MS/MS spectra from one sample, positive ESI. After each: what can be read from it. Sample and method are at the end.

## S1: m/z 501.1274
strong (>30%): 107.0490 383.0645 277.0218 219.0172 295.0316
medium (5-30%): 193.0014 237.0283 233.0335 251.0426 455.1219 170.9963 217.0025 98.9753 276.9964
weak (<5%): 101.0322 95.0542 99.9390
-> Reads as metal adduct ion. Confidence 0.53. Eluted at 1.9 min.

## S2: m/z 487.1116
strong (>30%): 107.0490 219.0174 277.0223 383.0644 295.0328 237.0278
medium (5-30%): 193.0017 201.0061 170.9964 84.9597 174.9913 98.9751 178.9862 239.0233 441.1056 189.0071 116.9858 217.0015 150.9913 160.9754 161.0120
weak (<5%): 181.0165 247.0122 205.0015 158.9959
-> Candidate ion formulas, none certain: C18H23N4O10S+ 0.14. Eluted at 1.6 min.

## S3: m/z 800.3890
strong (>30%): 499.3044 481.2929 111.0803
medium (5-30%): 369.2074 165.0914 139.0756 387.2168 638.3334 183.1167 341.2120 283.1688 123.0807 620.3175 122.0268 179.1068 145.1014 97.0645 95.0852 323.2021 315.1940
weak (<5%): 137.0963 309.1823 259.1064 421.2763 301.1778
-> Best ion formula, uncertain: C39H62NO14S+. Confidence 0.53. Eluted at 2.7 min.
Peak formulas, by exact mass: m/z 95.0852 C7H11+ | m/z 97.0645 C6H9O+ | m/z 111.0803 C7H11O+ | m/z 122.0268 C3H8NO2S+ | m/z 123.0807 C8H11O+ | m/z 137.0963 C9H13O+ | m/z 139.0756 C8H11O2+ | m/z 145.1014 C11H13+ | m/z 165.0914 C10H13O2+ | m/z 179.1068 C11H15O2+ | m/z 183.1167 C14H15+ | m/z 283.1688 C19H23O2+ | m/z 301.1778 C19H25O3+ | m/z 315.1940 C20H27O3+ | m/z 323.2021 C19H31O2S+ | m/z 387.2168 C23H31O5+ | m/z 421.2763 C25H41O3S+ | m/z 481.2929 C30H41O5+ | m/z 499.3044 C30H43O6+ | m/z 638.3334 C33H52NO9S+

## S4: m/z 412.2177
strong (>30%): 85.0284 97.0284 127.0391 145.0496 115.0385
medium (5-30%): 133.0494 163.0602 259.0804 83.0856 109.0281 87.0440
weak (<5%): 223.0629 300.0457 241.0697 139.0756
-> Likely 3-Hexenylvicianoside, CCC=CCCOC1OC(COC2OCC(O)C(O)C2O)C(O)C(O)C1O or a close isomer (C17H30O10, [M+NH4]+). Confidence 0.74. Eluted at 2.2 min.
Peak formulas, by exact mass: m/z 83.0856 C6H11+ | m/z 85.0284 C4H5O2+ | m/z 87.0440 C4H7O2+ | m/z 97.0284 C5H5O2+ | m/z 109.0281 C6H5O2+ | m/z 115.0385 C5H7O3+ | m/z 127.0391 C6H7O3+ | m/z 133.0494 C5H9O4+ | m/z 139.0756 C8H11O2+ | m/z 145.0496 C6H9O4+ | m/z 163.0602 C6H11O5+
Ranked candidates for C17H30O10 [M+NH4]+: 3-Hexenylvicianoside, CCC=CCCOC1OC(COC2OCC(O)C(O)C2O)C(O)C(O)C1O, p=40% | CCC=CCCOC1OC(COC2OC(CO)C(O)C2O)C(O)C(O)C1O, p=9% | CCC=CCCOC1OC(COC2OCC(O)(CO)C2O)C(O)C(O)C1O, p=4% | other, p=47%

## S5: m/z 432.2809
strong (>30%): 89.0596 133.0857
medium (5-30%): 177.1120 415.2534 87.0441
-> Likely Nonaethylene glycol, OCCOCCOCCOCCOCCOCCOCCOCCOCCO (C18H38O10, [M+NH4]+). Likely class: Organooxygen compounds. Confidence 0.88. Eluted at 2.1 min.
Peak formulas, by exact mass: m/z 87.0441 C4H7O2+ | m/z 89.0596 C4H9O2+ from *CCOCCO | m/z 133.0857 C6H13O3+ from *CCOCCOCCO | m/z 177.1120 C8H17O4+ from *CCOCCOCCOCCO | m/z 415.2534 C18H39O10+ (loss of NH3)
Ranked candidates for C18H38O10 [M+NH4]+: Nonaethylene glycol, OCCOCCOCCOCCOCCOCCOCCOCCOCCO, p=88% | other, p=12%

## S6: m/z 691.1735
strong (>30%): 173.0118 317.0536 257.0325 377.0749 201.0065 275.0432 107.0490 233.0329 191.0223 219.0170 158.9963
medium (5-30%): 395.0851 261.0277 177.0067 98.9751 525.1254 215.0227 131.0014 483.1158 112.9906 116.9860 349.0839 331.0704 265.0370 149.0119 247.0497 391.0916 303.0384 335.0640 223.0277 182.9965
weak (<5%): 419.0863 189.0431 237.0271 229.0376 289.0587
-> Candidate ion formulas, none certain: C25H41O18P2+ 0.10. Eluted at 2.1 min.

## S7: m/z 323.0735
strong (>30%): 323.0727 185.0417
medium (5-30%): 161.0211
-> Best ion formula, uncertain: C13H16NaO8+. Confidence 0.77. Eluted at 0.8 min.
Peak formulas, by exact mass: m/z 161.0211 C7H6NaO3+ | m/z 185.0417 C6H10NaO5+ | m/z 323.0727 C13H16NaO8+ precursor
Ranked candidates for C13H16O8 [M+Na]+: Benzoic acid + 1O, O-Hex, O=C(O)c1ccccc1OC1OC(CO)C(O)C(O)C1O, p=6% | 1-(4-Hydroxybenzoyl)glucose, O=C(OC1OC(CO)C(O)C(O)C1O)c1ccc(O)cc1, p=6% | O=C(O)c1cccc(OC2OC(CO)C(O)C(O)C2O)c1, p=4% | other, p=84%

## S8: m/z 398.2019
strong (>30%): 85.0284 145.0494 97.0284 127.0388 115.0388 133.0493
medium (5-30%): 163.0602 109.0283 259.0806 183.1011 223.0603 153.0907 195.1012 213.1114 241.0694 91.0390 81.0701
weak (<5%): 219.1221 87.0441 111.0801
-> Tentatively C=C(C)CCOC1OC(COC2OCC(O)C(O)C2O)C(O)C(O)C1O or a related isomer (C16H28O10, [M+NH4]+). Confidence 0.52. Eluted at 1.7 min.
Peak formulas, by exact mass: m/z 81.0701 C6H9+ | m/z 85.0284 C4H5O2+ | m/z 87.0441 C4H7O2+ | m/z 91.0390 C3H7O3+ | m/z 97.0284 C5H5O2+ | m/z 109.0283 C6H5O2+ | m/z 111.0801 C7H11O+ | m/z 115.0388 C5H7O3+ | m/z 127.0388 C6H7O3+ | m/z 133.0493 C5H9O4+ | m/z 145.0494 C6H9O4+ | m/z 153.0907 C9H13O2+ | m/z 163.0602 C6H11O5+ | m/z 183.1011 C10H15O3+ | m/z 195.1012 C11H15O3+ | m/z 213.1114 C11H17O4+ | m/z 219.1221 C10H19O5+
Ranked candidates for C16H28O10 [M+NH4]+: C=C(C)CCOC1OC(COC2OCC(O)C(O)C2O)C(O)C(O)C1O, p=8% | C=C(C)CCOC1OC(COC2OC(CO)C(O)C2O)C(O)C(O)C1O, p=5% | CCC=CCOC1OC(COC2OCC(O)C(O)C2O)C(O)C(O)C1O, p=5% | other, p=82%

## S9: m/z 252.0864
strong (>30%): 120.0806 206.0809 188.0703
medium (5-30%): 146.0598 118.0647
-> Likely n-carboxyacetyl-d-phenylalanine, O=C(O)CC(=O)NC(Cc1ccccc1)C(=O)O (C12H13NO5, [M+H]+). Likely class: Carboxylic acids and derivatives. Confidence 0.75. Eluted at 2.2 min.
Peak formulas, by exact mass: m/z 118.0647 C8H8N+ | m/z 120.0806 C8H10N+ phenylalanine immonium | m/z 146.0598 C9H8NO+ | m/z 188.0703 C11H10NO2+ (loss of CH2O2 + H2O) | m/z 206.0809 C11H12NO3+ (loss of CH2O2)
Ranked candidates for C12H13NO5 [M+H]+: n-carboxyacetyl-d-phenylalanine, O=C(O)CC(=O)NC(Cc1ccccc1)C(=O)O, p=75% | other, p=25%

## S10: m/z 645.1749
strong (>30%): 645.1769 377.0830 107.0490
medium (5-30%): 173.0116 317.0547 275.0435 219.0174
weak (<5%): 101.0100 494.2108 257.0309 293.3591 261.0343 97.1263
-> Best ion formula, uncertain: C29H34NaO15+. Confidence 0.60. Eluted at 2.1 min.
Peak formulas, by exact mass: m/z 107.0490 C7H7O+ | m/z 377.0830 C16H18NaO9+ | m/z 645.1769 C29H34NaO15+ precursor

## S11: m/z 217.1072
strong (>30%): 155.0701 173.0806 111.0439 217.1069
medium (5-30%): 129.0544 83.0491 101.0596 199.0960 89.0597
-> [M+H]+ of C10H16O5; best candidate, uncertain: Lactone G (AA-DEG), O=C1CCCCC(=O)OCCOCCO1. Confidence 0.62. Eluted at 2.3 min.
Peak formulas, by exact mass: m/z 83.0491 C5H7O+ | m/z 89.0597 C4H9O2+ | m/z 101.0596 C5H9O2+ | m/z 111.0439 C6H7O2+ | m/z 129.0544 C6H9O3+ (loss of C4H8O2) | m/z 155.0701 C8H11O3+ (loss of C2H6O2) | m/z 173.0806 C8H13O4+ (loss of C2H4O) | m/z 199.0960 C10H15O4+ (loss of H2O) | m/z 217.1069 C10H17O5+ precursor
Ranked candidates for C10H16O5 [M+H]+: Lactone G (AA-DEG), O=C1CCCCC(=O)OCCOCCO1, p=62% | other, p=38%

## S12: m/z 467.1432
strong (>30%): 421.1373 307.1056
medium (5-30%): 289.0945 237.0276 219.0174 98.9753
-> Reads as metal adduct ion. Confidence 0.72. Eluted at 2.0 min.

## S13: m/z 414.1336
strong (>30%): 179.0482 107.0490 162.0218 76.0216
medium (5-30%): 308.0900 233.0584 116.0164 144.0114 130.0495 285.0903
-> Tentatively S-(4-Hydroxybenzyl)glutathione, NC(CCC(=O)NC(CSCc1ccc(O)cc1)C(=O)NCC(=O)O)C(=O)O or a related isomer (C17H23N3O7S, [M+H]+). Likely class: Carboxylic acids and derivatives. Confidence 0.65. Eluted at 1.6 min.
Peak formulas, by exact mass: m/z 76.0216 C2H6NS+ | m/z 107.0490 C7H7O+ | m/z 116.0164 C4H6NOS+ | m/z 130.0495 C5H8NO3+ | m/z 144.0114 C5H6NO2S+ | m/z 162.0218 C5H8NO3S+ | m/z 285.0903 C12H17N2O4S+ | m/z 308.0900 C10H18N3O6S+
Ranked candidates for C17H23N3O7S [M+H]+: S-(4-Hydroxybenzyl)glutathione, NC(CCC(=O)NC(CSCc1ccc(O)cc1)C(=O)NCC(=O)O)C(=O)O, p=17% | NC(CCC(=O)NC(CSCc1ccccc1O)C(=O)NCC(=O)O)C(=O)O, p=3% | other, p=80%

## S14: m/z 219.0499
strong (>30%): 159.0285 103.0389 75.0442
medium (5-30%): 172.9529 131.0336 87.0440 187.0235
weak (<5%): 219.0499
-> Likely formula C8H10O7 ([M+H]+, ion C8H11O7+). Confidence 0.74. Eluted at 0.7 min.
Peak formulas, by exact mass: m/z 75.0442 C3H7O2+ | m/z 87.0440 C4H7O2+ | m/z 103.0389 C4H7O3+ | m/z 131.0336 C5H7O4+ (loss of C3H4O3) | m/z 159.0285 C6H7O5+ (loss of C2H4O2) | m/z 187.0235 C7H7O6+ (loss of CH4O) | m/z 219.0499 C8H11O7+ precursor

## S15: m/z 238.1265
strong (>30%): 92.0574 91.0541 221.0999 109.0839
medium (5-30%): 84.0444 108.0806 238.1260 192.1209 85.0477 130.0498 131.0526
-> Likely formula C12H16N2O3 ([M+H]+, ion C12H17N2O3+). What was isolated is the M+1 isotope of that ion. Confidence 0.93. Eluted at 1.2 min.

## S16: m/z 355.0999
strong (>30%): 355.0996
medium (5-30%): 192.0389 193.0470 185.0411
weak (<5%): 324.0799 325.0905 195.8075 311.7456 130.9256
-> Tentatively Leonuriside A, COc1cc(O)cc(OC)c1OC1OC(CO)C(O)C(O)C1O or a related isomer (C14H20O9, [M+Na]+). Confidence 0.52. Eluted at 0.7 min.
Peak formulas, by exact mass: m/z 185.0411 C6H10NaO5+ | m/z 192.0389 C8H9NaO4+• | m/z 193.0470 C8H10NaO4+ | m/z 324.0799 C13H17NaO8+• | m/z 325.0905 C13H18NaO8+ (loss of CH2O) | m/z 355.0996 C14H20NaO9+ precursor
Ranked candidates for C14H20O9 [M+Na]+: Leonuriside A, COc1cc(O)cc(OC)c1OC1OC(CO)C(O)C(O)C1O, p=32% | Koaburaside, COc1cc(OC2OC(CO)C(O)C(O)C2O)cc(OC)c1O, p=16% | other, p=52%

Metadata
Sample origin: Cucumis melo and Bacillus subtilis
Instrument: Q Exactive
Study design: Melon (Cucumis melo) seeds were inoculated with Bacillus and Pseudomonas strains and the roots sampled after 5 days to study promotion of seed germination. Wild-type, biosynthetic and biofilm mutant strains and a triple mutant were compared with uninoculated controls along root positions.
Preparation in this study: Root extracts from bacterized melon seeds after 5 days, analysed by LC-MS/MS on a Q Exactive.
Run details: time: 5 days; genotype: bslA knockout; setting: root position: inicio; material: seed root
Dataset: Bacterized roots 3
